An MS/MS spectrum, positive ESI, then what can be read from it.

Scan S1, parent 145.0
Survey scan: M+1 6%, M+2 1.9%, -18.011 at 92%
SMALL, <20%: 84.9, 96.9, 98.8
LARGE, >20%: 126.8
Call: Tentative composition C6H9O4+. This spectrum alone may not be enough to confirm it. Retention 2.0 min. CE 35.

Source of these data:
Source given for the study: Solanum lycopersicum
Mass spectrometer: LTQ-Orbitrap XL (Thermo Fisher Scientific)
Sample: tissue: fruit; dev stage: stage 3 fruit; isolate: KTP001
Study: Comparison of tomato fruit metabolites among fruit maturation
